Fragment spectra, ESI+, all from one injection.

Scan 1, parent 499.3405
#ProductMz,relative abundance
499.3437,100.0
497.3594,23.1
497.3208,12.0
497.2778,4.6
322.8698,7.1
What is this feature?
Best ion formula, uncertain: C29H48NaO5+. A better scan would help confirm this. tR 8.1 min.

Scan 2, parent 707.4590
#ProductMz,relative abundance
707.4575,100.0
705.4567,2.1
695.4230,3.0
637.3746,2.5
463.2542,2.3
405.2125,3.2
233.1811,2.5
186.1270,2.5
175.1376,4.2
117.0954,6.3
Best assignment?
Best ion formula, uncertain: C34H68NaO13+. A better scan would help confirm this. tR 8.2 min.

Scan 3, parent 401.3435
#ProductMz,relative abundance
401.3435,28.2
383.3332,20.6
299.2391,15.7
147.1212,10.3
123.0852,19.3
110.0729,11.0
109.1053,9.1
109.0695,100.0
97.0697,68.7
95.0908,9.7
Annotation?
C27H45O2+; most likely C27H44O2 as [M+H]+. No structure assigned. Much of the strong signal is not assigned to this ion. tR 8.2 min.

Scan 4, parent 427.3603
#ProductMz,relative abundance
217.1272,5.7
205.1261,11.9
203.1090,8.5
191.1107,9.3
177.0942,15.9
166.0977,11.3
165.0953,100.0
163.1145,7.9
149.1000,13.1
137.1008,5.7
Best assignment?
The ion is C29H47O2+. A better scan would help confirm this. Much of the strong signal is not assigned to this ion. tR 8.3 min.

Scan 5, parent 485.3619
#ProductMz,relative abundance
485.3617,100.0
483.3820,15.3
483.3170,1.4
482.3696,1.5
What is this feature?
The ion is C29H50NaO4+. Another ion of the same compound would help confirm this. tR 8.3 min.

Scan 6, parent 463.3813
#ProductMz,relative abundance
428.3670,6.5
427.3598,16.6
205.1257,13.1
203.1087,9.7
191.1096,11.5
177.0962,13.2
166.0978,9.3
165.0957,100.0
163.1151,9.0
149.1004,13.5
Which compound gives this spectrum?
Best ion formula, uncertain: C29H51O4+. Another ion of the same compound would help confirm this. Much of the strong signal is not assigned to this ion. tR 8.3 min.

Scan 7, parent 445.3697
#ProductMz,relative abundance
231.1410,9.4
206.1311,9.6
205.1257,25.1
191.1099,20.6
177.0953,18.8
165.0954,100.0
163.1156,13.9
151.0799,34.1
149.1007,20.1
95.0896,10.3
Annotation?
The ion is C29H49O3+. A better scan would help confirm this. Much of the strong signal is not assigned to this ion. tR 8.4 min.

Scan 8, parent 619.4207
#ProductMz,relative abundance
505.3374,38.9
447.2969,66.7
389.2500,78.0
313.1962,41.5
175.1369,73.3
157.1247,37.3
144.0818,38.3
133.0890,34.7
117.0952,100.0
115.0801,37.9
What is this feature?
Unknown. tR 8.6 min.

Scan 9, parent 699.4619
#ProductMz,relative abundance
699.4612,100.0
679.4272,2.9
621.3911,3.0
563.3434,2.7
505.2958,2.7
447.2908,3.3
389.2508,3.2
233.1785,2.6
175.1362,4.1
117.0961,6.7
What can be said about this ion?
No annotation. tR 8.6 min.

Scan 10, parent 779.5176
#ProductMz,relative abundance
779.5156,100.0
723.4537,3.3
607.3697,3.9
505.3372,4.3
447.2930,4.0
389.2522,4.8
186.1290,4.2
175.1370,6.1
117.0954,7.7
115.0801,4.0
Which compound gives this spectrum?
Precursor loses C4H8 to 723.4537. tR 8.9 min.

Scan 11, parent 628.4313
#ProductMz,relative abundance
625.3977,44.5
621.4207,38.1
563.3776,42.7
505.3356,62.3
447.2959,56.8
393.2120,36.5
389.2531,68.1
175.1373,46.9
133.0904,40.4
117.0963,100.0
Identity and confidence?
Reads as siloxane background ion. A better scan would help confirm this. Confidence 0.93. tR 9.0 min.

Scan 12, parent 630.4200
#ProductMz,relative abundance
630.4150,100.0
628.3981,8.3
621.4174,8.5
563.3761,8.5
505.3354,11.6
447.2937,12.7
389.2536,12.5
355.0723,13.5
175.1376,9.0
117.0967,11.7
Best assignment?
Reads as siloxane background ion. A better scan would help confirm this. Confidence 0.93. tR 9.0 min.

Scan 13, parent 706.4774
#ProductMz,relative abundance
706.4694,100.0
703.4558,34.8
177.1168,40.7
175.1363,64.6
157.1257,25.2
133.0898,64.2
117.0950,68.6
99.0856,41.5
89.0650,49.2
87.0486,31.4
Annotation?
Unassigned. tR 9.0 min.

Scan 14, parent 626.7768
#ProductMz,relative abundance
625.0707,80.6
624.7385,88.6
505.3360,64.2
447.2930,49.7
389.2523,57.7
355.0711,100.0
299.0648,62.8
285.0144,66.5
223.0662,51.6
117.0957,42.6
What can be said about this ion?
Reads as siloxane background ion. Confidence 0.95. tR 9.0 min.

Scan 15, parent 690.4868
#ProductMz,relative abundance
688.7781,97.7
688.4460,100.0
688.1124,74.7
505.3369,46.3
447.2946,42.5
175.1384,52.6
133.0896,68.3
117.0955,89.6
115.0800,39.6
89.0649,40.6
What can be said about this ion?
Not annotated. tR 9.1 min.

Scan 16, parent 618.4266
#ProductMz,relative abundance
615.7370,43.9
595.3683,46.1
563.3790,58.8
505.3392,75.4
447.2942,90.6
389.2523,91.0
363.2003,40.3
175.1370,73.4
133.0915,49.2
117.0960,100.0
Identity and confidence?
Unknown. tR 9.2 min.

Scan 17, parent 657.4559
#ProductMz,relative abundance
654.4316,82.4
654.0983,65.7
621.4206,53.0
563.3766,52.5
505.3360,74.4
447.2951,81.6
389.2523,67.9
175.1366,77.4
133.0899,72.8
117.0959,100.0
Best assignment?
Best ion formula, uncertain: C34H66NaO10+. The call may need more than this one scan. tR 9.6 min.

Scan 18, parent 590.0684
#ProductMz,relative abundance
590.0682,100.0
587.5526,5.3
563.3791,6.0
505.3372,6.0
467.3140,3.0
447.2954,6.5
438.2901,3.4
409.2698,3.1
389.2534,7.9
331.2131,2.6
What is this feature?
Reads as inorganic or metal-containing ion. A better scan would help confirm this. Confidence 0.78. tR 10.1 min.

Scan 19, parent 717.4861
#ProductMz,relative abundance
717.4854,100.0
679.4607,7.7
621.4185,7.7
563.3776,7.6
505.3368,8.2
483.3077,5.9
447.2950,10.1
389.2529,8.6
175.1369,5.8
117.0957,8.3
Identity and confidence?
Best ion formula, uncertain: C36H70NaO12+. The call may need more than this one scan. tR 10.1 min.

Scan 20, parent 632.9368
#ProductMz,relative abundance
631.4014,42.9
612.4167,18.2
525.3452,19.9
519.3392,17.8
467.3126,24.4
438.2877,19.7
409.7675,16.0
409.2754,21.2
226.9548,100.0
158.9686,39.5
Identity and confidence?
Reads as inorganic or metal-containing ion. A better scan would help confirm this. Confidence 0.64. tR 12.0 min.

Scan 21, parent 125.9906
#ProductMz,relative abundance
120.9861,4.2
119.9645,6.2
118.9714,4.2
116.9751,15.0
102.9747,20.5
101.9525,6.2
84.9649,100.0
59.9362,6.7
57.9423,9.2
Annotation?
Reads as inorganic or metal-containing ion. Confidence 0.80. tR 12.4 min.

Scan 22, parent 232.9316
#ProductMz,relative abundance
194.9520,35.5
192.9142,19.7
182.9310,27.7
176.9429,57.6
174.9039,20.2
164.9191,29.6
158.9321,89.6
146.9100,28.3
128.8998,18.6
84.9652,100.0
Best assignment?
Reads as inorganic or metal-containing ion. Confidence 0.80. tR 12.5 min.

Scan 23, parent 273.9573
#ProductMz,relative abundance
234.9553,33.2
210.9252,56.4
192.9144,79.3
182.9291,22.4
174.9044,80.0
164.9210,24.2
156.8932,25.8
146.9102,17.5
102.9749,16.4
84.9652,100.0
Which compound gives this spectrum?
Reads as inorganic or metal-containing ion. Confidence 0.80. tR 12.5 min.

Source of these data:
Sample origin: Mus musculus
Acquired on: impact
Latitude and longitude as deposited: 32.84 N, 117.26 W
Infection phase: post
Health: Chagas disease (infected)
Treatment: Trypanosoma cruzi infection (CL+Luc)
Time: day 49 post-infection
Method: LC-MS C18 positive ESI, maXis Impact
Material: feces
Extract: 50% methanol
